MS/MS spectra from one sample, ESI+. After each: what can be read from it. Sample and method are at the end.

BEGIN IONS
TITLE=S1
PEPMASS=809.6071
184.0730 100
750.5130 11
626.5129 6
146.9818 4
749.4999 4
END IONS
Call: Tentatively the lipid PC 34:1;O2 (C42H82NO10P, [M+NH4]+). Confidence 0.58. Elutes at 346 s.
Peaks:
626.5129 C40H68NO4+
184.0730 C5H15NO4P+

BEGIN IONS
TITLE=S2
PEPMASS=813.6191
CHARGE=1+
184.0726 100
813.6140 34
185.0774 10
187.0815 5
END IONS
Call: [M+H]+ of PC 38:3, C46H86NO8P. What was isolated is the M+1 isotope of that ion. Confidence 0.93. Elutes at 351 s.

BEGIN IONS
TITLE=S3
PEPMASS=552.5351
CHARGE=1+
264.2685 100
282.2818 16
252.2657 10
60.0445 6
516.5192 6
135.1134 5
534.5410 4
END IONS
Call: Tentatively the lipid Cer 35:1;O2 (C35H69NO3, [M+H]+). This scan alone may not settle the call. Confidence 0.70. Elutes at 372 s.
Peaks:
264.2685 C18H34N+
60.0445 C2H6NO+

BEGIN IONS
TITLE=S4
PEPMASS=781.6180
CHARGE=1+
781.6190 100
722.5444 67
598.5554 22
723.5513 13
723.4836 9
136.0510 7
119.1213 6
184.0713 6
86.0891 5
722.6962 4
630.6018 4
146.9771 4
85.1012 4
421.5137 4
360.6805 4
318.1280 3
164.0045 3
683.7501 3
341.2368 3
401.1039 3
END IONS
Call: Likely the lipid SM 38:1;O2 (C43H87N2O6P, [M+Na]+). Confidence 0.74. Elutes at 377 s.
Peaks:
781.6190 precursor
722.5444 C40H78NNaO6P+
85.1012 C6H13+

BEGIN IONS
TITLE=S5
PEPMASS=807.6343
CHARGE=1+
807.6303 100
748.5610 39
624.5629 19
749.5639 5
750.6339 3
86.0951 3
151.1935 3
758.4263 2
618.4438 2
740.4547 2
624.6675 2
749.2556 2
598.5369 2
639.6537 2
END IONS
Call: Ion C45H89N2NaO6P+, likely [M+Na]+ of C45H89N2O6P; structure open. Confidence 0.77. Elutes at 380 s.
Peaks:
807.6303 precursor
748.5610 C42H80NNaO6P+
86.0951 C5H12N+

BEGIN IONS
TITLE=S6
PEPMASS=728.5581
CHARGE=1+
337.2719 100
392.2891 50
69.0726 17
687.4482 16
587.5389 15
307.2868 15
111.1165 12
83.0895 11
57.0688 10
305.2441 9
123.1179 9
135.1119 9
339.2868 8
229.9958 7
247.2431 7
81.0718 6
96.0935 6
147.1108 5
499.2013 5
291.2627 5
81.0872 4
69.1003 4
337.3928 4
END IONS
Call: Ion C41H79NO7P+, likely [M+H]+ of C41H78NO7P; structure open. Confidence 0.98. Elutes at 380 s.
Peaks:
587.5389 C39H71O3+
392.2891 C20H43NO4P+
339.2868 C21H39O3+
337.2719 C21H37O3+
111.1165 C8H15+
57.0688 C4H9+

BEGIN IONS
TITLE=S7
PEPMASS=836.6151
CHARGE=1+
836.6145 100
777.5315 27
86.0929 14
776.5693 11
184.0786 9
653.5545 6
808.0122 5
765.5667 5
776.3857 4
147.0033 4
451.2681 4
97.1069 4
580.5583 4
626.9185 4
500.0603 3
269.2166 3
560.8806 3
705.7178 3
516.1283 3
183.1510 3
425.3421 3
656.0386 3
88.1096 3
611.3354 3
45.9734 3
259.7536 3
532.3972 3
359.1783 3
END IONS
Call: Best ion formula, uncertain: C46H88NNaO8P+. Elutes at 387 s.

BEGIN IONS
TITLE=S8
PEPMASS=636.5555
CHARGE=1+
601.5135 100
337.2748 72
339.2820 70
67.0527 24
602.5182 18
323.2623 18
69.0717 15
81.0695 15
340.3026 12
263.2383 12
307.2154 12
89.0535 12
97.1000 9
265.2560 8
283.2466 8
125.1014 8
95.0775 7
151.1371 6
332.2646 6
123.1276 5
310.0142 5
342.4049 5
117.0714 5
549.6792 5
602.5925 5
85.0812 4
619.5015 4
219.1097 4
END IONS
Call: Ion formula C39H74NO5+; adduct and structure open. Elutes at 395 s.

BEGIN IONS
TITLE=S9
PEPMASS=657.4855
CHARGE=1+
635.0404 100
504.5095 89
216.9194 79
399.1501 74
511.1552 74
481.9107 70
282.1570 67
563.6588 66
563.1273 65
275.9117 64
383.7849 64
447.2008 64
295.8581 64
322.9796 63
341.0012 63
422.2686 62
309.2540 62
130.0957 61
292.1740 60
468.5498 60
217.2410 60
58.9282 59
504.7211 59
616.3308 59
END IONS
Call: Ion formula C39H70KO5+; adduct and structure open. Another ion of the same compound would help confirm this. Much of the strong signal is not assigned to this ion. Elutes at 396 s.

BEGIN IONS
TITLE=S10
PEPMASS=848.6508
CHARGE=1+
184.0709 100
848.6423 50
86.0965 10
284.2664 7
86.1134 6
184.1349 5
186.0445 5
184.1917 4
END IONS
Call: Best ion formula, uncertain: C50H91NO7P+. Elutes at 401 s.

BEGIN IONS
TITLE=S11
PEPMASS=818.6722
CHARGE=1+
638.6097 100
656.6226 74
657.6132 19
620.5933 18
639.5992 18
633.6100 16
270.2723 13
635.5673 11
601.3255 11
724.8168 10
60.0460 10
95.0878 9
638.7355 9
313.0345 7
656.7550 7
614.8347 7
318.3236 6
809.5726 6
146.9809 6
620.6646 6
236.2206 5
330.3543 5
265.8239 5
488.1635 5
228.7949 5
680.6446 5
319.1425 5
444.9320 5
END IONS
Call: Ion formula C46H92NO10+; adduct and structure open. Elutes at 403 s.

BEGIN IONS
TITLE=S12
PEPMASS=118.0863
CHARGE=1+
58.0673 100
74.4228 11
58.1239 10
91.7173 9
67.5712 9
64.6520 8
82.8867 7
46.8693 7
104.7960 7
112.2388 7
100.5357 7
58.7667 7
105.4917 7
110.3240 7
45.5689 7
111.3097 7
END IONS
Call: Ion formula C5H12NO2+; adduct and structure open. This scan alone may not settle the call. Much of the strong signal is not assigned to this ion. Elutes at 406 s.

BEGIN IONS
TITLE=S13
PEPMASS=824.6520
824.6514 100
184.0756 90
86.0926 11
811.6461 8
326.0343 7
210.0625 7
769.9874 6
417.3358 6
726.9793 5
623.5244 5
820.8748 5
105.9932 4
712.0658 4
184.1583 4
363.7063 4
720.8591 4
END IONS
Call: Ion C48H91NO7P+, likely [M+H]+ of C48H90NO7P; structure open. Confidence 0.79. Elutes at 413 s.
Peaks:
824.6514 precursor
417.3358 C27H45O3+
184.0756 C12H10NO+

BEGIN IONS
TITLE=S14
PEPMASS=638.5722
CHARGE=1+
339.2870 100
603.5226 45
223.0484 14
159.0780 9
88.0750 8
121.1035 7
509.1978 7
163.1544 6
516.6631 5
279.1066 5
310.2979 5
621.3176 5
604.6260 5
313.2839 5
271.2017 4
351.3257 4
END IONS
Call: Best ion formula, uncertain: C39H76NO5+. Elutes at 427 s.
Peaks:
351.3257 C23H43O2+
339.2870 C21H39O3+

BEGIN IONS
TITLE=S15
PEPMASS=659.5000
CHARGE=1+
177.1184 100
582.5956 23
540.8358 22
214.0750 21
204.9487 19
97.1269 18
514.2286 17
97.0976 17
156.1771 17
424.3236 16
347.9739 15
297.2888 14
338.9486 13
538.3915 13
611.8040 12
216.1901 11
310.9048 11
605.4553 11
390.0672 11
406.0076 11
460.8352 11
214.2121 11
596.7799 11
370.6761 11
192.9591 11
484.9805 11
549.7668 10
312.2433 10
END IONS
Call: Ion formula C39H72KO5+; adduct and structure open. Another ion of the same compound would help confirm this. Much of the strong signal is not assigned to this ion. Elutes at 428 s.

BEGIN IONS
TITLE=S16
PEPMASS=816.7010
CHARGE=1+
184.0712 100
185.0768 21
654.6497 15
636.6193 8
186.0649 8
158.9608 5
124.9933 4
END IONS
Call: Best ion formula, uncertain: C47H96N2O6P+. What was isolated is the M+1 isotope of that ion. Elutes at 429 s.

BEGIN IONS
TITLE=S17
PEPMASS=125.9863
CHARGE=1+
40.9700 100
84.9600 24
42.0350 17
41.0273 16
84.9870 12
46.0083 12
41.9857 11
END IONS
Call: Reads as inorganic or metal-containing ion. Confidence 0.65. Elutes at 438 s.

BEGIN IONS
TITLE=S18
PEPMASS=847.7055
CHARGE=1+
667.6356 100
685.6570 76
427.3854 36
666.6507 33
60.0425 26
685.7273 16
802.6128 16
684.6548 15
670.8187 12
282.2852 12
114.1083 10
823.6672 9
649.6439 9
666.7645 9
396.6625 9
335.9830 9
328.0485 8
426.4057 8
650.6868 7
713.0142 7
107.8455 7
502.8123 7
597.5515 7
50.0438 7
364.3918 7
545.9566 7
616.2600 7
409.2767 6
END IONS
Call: Tentatively the lipid HexCer 42:0;O4 (C48H95NO10, [M+H]+). What was isolated is the M+1 isotope of that ion. Confidence 0.52. Elutes at 443 s.

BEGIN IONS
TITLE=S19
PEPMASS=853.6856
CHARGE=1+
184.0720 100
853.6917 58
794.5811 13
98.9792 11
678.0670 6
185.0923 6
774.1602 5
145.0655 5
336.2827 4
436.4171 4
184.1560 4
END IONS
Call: Tentatively the lipid PC O-42:4 (C50H94NO7P, [M+H]+). What was isolated is the M+1 isotope of that ion. Confidence 0.67. Elutes at 452 s.

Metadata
Preparation in this study: Urine frozen at -80 C; analysed by Q-TOF LC-MS/MS in positive mode; pooled group samples injected at two volumes.
Run type: pooled QC
Method: Q-TOF LC-MS/MS positive mode
Study: Metabolomics Workbench ST000329 - GNPS - Minimal change disease and focal segmental sclerosis in urine
